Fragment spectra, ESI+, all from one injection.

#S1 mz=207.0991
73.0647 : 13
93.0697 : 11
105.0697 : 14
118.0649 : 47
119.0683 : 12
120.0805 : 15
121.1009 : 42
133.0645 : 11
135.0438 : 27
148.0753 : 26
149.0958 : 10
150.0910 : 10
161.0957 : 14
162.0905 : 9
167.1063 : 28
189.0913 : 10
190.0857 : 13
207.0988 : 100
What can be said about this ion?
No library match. Formula: undetermined. Fragments with one fitting formula: 150.0910 C9H12NO+, 121.1009 C9H13+, 93.0697 C7H9+, 73.0647 C4H9O+. Retention time: 188 s.

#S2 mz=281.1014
111.0803 : 5 C7H11O+
141.0544 : 5 C7H9O3+
155.0699 : 7 C8H11O3+
178.0858 : 7
183.0649 : 100 C9H11O4+ loss of C5H6O2
184.0715 : 10
206.1365 : 4
222.1121 : 6
258.0910 : 8
281.1022 : 11 precursor
What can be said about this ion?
C14H17O6+; most likely C14H16O6 as [M+H]+. No structure assigned. Confidence 0.73. Retention time: 193 s.

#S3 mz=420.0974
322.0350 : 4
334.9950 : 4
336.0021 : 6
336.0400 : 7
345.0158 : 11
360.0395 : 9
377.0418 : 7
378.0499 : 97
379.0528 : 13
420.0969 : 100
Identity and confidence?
Probably not a sample metabolite as such: iron adduct ion, FeC18H24N2O6+. Confidence 0.83. Retention time: 196 s.

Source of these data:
Instrument: Q Exactive
Preparation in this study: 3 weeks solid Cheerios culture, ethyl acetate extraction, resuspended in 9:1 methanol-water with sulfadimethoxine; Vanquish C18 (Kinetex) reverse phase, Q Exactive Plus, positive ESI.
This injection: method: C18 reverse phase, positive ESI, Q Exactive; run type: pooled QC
Dataset: Chemical and Genetic Fungal Diversity
